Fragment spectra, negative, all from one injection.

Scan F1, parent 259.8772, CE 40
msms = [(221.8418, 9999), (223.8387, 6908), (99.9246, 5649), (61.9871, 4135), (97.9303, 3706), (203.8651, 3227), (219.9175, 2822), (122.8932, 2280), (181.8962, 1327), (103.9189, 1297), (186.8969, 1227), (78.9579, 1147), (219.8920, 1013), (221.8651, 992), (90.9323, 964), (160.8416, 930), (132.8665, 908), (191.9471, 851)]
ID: Reads as inorganic or metal-containing ion. The spectrum may be mixed. It comes off at 83 s.

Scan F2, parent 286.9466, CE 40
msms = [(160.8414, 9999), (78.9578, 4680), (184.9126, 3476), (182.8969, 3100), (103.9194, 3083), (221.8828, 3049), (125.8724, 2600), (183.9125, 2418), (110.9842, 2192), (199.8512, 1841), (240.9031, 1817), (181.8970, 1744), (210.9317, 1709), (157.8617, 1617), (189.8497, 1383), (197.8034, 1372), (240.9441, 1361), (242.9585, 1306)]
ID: Reads as inorganic or metal-containing ion. The spectrum may be mixed. It comes off at 85 s.

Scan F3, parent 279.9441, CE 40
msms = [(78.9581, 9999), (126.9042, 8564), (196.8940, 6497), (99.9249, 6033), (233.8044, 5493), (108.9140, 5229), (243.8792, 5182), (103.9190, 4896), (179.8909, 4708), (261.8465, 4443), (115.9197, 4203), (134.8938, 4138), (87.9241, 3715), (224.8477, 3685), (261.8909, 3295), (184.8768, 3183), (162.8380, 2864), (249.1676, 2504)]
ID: Reads as inorganic or metal-containing ion. The spectrum may be mixed. It comes off at 85 s.

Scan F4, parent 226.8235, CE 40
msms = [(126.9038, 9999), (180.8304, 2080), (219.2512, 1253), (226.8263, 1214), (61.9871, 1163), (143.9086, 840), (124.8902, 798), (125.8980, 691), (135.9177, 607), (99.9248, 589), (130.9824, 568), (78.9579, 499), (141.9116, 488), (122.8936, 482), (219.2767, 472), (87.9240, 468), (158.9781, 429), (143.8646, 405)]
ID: Reads as inorganic or metal-containing ion. The spectrum may be mixed. It comes off at 86 s.

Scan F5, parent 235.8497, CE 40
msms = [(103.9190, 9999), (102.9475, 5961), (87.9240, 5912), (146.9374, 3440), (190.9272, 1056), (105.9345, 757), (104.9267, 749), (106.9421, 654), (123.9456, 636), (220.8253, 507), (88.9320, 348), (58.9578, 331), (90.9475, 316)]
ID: Reads as inorganic or metal-containing ion. The spectrum may be mixed. It comes off at 89 s.

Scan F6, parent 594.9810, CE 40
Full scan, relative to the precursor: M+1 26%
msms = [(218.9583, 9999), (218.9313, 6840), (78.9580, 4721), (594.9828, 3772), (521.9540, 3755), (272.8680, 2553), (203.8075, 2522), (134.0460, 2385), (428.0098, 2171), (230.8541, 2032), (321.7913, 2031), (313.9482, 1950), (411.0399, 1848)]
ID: Reads as inorganic or metal-containing ion. It comes off at 90 s.

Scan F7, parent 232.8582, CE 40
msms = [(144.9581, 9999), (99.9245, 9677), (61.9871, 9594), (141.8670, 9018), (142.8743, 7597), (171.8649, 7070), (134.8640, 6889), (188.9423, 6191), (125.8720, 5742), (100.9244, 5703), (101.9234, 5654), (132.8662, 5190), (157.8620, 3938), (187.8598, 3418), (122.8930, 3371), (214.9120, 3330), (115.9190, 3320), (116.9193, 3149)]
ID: Reads as inorganic or metal-containing ion. The spectrum may be mixed. It comes off at 90 s.

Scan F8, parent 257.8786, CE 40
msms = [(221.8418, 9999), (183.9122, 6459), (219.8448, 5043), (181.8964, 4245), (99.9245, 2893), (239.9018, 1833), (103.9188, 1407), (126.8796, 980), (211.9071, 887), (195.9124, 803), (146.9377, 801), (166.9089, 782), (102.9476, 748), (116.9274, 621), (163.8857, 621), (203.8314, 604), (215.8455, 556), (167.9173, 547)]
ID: Reads as inorganic or metal-containing ion. The spectrum may be mixed. It comes off at 92 s.

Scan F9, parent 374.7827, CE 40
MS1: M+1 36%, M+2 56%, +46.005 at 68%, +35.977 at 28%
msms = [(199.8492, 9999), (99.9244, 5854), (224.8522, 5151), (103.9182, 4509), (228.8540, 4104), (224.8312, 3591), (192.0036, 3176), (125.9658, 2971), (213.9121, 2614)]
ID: Reads as inorganic or metal-containing ion. It comes off at 95 s.

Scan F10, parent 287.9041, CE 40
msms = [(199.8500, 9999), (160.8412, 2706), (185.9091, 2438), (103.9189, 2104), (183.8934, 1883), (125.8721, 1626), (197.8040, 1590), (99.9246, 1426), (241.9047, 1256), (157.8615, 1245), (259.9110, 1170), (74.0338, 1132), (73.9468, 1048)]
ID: Reads as inorganic or metal-containing ion. The spectrum may be mixed. It comes off at 95 s.

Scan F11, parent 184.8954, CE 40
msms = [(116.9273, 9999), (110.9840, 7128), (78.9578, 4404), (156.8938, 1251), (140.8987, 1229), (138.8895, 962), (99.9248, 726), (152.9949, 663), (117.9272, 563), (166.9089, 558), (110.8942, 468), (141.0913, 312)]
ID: Reads as inorganic or metal-containing ion. The spectrum may be mixed. It comes off at 96 s.

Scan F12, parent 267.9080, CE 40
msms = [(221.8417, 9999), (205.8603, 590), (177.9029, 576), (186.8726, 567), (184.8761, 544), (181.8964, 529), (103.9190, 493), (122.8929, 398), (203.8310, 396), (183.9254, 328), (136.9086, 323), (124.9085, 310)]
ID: Reads as inorganic or metal-containing ion. The spectrum may be mixed. It comes off at 96 s.

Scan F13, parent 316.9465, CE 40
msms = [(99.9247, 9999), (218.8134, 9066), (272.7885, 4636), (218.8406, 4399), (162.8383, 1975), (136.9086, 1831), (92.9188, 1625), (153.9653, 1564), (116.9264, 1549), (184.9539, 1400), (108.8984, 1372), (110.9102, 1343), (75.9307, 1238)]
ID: Reads as inorganic or metal-containing ion. The spectrum may be mixed. It comes off at 101 s.

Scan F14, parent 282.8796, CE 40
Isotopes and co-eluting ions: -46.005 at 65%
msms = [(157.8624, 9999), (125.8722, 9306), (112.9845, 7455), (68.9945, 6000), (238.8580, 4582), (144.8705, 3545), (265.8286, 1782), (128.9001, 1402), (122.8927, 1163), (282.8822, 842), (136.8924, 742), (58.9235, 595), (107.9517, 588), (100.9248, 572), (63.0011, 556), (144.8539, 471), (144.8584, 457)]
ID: Reads as inorganic or metal-containing ion. It comes off at 107 s.

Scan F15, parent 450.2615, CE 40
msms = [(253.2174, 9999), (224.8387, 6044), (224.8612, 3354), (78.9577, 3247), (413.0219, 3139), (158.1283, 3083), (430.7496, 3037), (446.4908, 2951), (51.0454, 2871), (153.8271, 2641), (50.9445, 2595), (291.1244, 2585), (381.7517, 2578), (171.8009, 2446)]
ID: Ion formula probably C21H41NO7P-. Some main peaks are unassigned, so the spectrum may be mixed. It comes off at 111 s.

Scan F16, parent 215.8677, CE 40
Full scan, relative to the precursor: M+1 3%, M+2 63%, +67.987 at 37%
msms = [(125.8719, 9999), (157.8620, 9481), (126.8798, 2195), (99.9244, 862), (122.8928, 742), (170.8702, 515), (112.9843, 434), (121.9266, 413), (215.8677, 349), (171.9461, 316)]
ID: Reads as inorganic or metal-containing ion. It comes off at 112 s.

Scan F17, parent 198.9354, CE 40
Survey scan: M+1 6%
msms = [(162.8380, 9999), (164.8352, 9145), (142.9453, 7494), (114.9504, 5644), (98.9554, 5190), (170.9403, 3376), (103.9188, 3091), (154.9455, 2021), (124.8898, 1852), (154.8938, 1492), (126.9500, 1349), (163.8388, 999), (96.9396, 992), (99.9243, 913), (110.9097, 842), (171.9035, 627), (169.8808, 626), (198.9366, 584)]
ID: Reads as inorganic or metal-containing ion. It comes off at 112 s.

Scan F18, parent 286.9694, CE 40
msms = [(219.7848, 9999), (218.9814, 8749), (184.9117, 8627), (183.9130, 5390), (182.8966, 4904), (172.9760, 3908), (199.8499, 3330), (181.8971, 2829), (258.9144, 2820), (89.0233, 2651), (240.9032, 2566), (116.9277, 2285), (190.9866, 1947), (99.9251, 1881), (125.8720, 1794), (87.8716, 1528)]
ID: Reads as inorganic or metal-containing ion. The spectrum may be mixed. It comes off at 118 s.

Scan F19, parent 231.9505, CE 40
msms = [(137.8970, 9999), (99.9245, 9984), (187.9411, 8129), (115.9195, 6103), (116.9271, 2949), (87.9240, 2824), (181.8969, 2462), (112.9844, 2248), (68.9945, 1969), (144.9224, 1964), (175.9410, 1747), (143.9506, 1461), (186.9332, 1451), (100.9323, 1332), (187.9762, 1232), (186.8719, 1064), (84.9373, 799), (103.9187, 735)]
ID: Reads as inorganic or metal-containing ion. The spectrum may be mixed. It comes off at 121 s.

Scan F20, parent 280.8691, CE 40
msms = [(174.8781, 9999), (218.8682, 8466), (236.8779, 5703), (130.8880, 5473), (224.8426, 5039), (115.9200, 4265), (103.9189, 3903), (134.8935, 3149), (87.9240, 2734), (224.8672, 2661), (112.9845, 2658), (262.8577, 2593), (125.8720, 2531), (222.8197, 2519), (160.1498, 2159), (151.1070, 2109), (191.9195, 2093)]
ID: Reads as inorganic or metal-containing ion. The spectrum may be mixed. It comes off at 121 s.

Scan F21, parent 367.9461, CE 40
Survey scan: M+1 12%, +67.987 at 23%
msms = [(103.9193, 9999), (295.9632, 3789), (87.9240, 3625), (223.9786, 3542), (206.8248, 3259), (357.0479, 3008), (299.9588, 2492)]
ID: Reads as inorganic or metal-containing ion. It comes off at 122 s.

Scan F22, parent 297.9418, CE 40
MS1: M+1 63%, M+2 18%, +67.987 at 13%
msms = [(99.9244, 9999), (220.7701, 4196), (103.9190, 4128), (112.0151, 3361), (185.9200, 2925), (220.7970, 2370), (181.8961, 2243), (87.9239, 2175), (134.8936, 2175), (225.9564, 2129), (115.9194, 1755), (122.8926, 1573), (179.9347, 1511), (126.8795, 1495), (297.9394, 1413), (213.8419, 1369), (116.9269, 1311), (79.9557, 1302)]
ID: Reads as inorganic or metal-containing ion. It comes off at 123 s.

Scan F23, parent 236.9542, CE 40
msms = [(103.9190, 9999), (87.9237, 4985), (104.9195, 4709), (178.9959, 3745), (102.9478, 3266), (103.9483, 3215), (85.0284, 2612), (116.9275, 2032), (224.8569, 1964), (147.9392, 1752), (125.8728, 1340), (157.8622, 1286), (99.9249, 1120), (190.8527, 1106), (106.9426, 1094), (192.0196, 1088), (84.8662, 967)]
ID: Reads as inorganic or metal-containing ion. The spectrum may be mixed. It comes off at 123 s.

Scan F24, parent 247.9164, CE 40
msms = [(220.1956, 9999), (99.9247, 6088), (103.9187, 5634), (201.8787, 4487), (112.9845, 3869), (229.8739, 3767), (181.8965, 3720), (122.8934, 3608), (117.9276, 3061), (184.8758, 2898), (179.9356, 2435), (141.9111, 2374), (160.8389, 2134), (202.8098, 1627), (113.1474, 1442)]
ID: Reads as inorganic or metal-containing ion. The spectrum may be mixed. It comes off at 124 s.

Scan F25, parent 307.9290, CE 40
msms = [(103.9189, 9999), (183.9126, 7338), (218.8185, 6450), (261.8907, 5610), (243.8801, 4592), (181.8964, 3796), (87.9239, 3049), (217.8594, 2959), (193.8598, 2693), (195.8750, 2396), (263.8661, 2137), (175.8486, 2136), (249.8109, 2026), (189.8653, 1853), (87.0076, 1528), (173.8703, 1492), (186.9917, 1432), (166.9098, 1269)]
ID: Reads as inorganic or metal-containing ion. The spectrum may be mixed. It comes off at 124 s.

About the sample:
Organism or sample type: Edwardsiella tarda
Acquired on: Agilent 6470A
Preparation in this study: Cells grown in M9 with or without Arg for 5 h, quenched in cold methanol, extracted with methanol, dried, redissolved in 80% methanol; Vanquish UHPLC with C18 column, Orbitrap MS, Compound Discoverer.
Run details: medium: M9 minimal medium; material: Bacterial cells; treatment: control (no arginine); strain: ATCC 15947; time: 5 h
Data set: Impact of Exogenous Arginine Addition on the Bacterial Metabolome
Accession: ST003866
